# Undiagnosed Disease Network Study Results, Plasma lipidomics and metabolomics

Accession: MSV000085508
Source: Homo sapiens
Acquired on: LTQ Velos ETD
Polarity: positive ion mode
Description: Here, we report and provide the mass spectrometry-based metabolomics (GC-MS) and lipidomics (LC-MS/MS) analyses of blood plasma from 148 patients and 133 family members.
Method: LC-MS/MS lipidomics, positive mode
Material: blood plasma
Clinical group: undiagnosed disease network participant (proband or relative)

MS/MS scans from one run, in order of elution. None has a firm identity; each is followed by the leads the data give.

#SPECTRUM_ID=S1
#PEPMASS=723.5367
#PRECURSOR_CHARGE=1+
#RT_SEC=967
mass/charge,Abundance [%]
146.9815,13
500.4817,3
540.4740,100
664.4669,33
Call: Neutral losses: C3H9N to 664.4669. Peaks explained: 664.4669 C36H68NNaO6P+, 146.9815 C2H5NaO4P+. A weak lead: SM 34:2;O2, C39H77N2O6P, [M+Na]+.

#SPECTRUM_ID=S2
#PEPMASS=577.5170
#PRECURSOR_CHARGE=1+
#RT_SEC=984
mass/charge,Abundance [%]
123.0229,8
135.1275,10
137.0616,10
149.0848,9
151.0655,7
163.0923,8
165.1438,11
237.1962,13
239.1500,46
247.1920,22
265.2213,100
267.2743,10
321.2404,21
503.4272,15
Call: Composition C37H69O4+; not identified further. A better scan would help confirm this.

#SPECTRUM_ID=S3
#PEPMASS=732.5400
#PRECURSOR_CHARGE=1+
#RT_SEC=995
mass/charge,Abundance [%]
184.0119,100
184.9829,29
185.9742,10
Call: A weak lead: PC 32:2, C40H77NO8P, [M]+. What was isolated is the M+2 isotope of that ion.

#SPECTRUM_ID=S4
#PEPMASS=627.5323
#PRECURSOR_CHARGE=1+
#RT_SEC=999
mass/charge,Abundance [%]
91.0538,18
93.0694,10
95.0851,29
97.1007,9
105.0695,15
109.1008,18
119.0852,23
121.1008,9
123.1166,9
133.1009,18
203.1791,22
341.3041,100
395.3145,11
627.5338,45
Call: Fragments: 341.3041 C21H41O3+, 95.0851 C7H11+. Best ion formula, uncertain: C41H71O4+.

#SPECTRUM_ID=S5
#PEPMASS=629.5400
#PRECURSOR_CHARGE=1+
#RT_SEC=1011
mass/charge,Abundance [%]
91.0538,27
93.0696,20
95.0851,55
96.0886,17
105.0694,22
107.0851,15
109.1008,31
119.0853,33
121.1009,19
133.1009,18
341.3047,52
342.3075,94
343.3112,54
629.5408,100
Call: Small ions: 119.0853 C9H11+, 109.1008 C8H13+, 105.0694 C8H9+, 95.0851 C7H11+, 91.0538 C7H7+.

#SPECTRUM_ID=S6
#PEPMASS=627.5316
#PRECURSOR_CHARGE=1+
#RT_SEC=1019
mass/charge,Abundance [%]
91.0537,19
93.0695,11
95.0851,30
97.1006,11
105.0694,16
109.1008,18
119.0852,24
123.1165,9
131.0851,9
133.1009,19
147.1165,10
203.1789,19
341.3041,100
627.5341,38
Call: Fragments: 341.3041 C21H41O3+, 119.0852 C9H11+, 95.0851 C7H11+. Best ion formula, uncertain: C41H71O4+.

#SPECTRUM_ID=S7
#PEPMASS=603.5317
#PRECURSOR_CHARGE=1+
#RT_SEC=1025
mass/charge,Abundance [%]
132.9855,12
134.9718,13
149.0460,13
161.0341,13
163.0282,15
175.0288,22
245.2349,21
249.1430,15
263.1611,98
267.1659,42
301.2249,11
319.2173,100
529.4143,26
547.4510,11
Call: Composition C39H71O4+; not identified further. A better scan would help confirm this. Some main peaks are unassigned, so the spectrum may be mixed.

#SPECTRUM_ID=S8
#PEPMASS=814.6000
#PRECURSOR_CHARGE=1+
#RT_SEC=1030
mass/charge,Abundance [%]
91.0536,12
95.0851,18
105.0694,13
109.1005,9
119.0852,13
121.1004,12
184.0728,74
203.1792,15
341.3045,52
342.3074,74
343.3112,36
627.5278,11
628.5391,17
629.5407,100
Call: Small ions: 121.1004 C9H13+, 119.0852 C9H11+, 105.0694 C8H9+, 95.0851 C7H11+, 91.0536 C7H7+.

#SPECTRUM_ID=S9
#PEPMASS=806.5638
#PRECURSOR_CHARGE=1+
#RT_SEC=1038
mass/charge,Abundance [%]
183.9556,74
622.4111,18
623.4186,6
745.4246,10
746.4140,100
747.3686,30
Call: Best ion formula, uncertain: C46H81NO8P+. A better scan would help confirm this. Some main peaks are unassigned, so the spectrum may be mixed.

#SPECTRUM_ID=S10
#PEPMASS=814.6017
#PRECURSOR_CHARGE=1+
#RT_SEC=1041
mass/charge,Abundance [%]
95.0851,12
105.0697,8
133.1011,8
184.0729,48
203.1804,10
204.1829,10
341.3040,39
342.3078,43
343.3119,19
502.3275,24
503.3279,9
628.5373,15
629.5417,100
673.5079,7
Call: Small ions: 133.1011 C10H13+, 105.0697 C8H9+, 95.0851 C7H11+.

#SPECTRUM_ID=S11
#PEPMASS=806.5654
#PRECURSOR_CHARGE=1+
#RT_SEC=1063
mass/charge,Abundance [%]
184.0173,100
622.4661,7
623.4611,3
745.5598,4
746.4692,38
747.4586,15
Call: Best ion formula, uncertain: C46H81NO8P+. A better scan would help confirm this.

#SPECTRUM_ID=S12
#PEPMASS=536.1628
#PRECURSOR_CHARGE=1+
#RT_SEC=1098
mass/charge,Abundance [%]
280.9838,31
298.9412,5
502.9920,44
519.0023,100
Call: Reads as siloxane background ion. A better scan would help confirm this.

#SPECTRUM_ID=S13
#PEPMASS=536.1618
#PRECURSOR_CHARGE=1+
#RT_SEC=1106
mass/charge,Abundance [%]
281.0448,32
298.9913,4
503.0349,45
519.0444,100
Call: Reads as siloxane background ion. A better scan would help confirm this.

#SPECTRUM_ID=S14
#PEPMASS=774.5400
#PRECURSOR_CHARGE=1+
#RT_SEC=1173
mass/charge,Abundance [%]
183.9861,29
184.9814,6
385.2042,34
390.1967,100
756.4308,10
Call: Composition C45H77NO7P+; not identified further. A better scan would help confirm this.

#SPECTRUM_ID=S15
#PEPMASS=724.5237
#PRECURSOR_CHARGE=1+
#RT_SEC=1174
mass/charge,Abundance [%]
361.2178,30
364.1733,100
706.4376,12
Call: Composition C41H75NO7P+; not identified further. A better scan would help confirm this.

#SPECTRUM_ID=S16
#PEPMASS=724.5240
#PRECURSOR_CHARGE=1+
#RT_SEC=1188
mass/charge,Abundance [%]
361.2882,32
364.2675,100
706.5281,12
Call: Best ion formula, uncertain: C41H75NO7P+.

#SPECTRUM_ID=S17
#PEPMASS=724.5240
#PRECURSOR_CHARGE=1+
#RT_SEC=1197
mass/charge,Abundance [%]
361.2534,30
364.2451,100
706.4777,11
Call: Best ion formula, uncertain: C41H75NO7P+. A better scan would help confirm this.

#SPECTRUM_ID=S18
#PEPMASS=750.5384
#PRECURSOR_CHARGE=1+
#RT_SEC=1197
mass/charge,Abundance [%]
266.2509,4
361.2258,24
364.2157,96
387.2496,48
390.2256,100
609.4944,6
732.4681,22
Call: Best ion formula, uncertain: C43H77NO7P+.

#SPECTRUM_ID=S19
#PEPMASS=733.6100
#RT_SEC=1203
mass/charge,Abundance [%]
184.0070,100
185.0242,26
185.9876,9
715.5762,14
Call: Best ion formula, uncertain: C41H84N2O6P+. What was isolated is the M+2 isotope of that ion.

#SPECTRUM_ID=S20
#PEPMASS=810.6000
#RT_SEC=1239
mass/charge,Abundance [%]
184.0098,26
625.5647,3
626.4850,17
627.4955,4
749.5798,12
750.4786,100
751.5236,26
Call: Best ion formula, uncertain: C46H85NO8P+. A better scan would help confirm this. Some main peaks are unassigned, so the spectrum may be mixed.

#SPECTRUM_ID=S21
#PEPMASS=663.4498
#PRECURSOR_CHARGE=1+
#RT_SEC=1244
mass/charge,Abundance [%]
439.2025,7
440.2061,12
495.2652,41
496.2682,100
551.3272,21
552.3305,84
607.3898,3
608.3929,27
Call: Assigned ions: 551.3272 C34H48O4P+, 495.2652 C30H40O4P+, 439.2025 C26H32O4P+. [M+H]+ of C42H63O4P, probably Tris(2,4-di-tert-butylphenyl)phosphate, CC(C)(C)c1ccc(OP(=O)(Oc2ccc(C(C)(C)C)cc2C(C)(C)C)Oc2ccc(C(C)(C)C)cc2C(C)(C)C)c(C(C)(C)C)c1. Some main peaks are unassigned, so the spectrum may be mixed.

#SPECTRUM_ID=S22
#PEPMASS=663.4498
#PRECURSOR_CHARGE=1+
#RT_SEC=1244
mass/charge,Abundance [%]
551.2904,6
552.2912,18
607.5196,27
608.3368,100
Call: Composition C42H64O4P+; not identified further. A better scan would help confirm this. Some main peaks are unassigned, so the spectrum may be mixed.

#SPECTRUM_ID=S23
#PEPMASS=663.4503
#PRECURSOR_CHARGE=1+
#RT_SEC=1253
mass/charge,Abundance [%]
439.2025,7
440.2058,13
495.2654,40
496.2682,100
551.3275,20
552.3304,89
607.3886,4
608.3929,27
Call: Fragments: 551.3275 C34H48O4P+, 495.2654 C30H40O4P+, 439.2025 C26H32O4P+. [M+H]+ of C42H63O4P, probably Tris(2,4-di-tert-butylphenyl)phosphate, CC(C)(C)c1ccc(OP(=O)(Oc2ccc(C(C)(C)C)cc2C(C)(C)C)Oc2ccc(C(C)(C)C)cc2C(C)(C)C)c(C(C)(C)C)c1. Some main peaks are unassigned, so the spectrum may be mixed.

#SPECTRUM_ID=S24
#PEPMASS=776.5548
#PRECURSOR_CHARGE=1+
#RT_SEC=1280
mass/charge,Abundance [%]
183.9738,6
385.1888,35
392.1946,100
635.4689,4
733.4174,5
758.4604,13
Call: Composition C45H79NO7P+; not identified further. Likely class: Glycerophospholipids. A better scan would help confirm this.

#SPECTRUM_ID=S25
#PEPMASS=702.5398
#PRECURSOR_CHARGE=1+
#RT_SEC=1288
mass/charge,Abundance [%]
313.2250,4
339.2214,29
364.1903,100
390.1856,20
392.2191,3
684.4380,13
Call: Composition C39H77NO7P+; not identified further. A better scan would help confirm this.

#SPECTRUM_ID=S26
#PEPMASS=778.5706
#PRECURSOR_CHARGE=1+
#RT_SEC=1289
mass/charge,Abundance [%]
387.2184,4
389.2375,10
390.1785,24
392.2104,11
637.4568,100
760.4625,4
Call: A weak lead: PE 40:4, C45H82NO8P, [M+H-H2O]+.

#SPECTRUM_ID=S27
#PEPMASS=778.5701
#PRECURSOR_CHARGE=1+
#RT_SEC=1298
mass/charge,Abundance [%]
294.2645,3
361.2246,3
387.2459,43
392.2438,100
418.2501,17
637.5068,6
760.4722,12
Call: Composition C45H81NO7P+; not identified further. A better scan would help confirm this.

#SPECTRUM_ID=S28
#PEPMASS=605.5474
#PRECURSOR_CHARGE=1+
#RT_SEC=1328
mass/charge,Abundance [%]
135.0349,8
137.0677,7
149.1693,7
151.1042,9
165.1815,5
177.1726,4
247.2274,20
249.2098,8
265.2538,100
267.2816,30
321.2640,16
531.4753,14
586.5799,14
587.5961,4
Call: Best ion formula, uncertain: C39H73O4+.

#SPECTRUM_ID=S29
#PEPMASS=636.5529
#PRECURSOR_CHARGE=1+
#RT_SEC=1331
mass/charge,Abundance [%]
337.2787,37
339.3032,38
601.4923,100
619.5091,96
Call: Composition C39H74NO5+; not identified further. Some main peaks are unassigned, so the spectrum may be mixed.
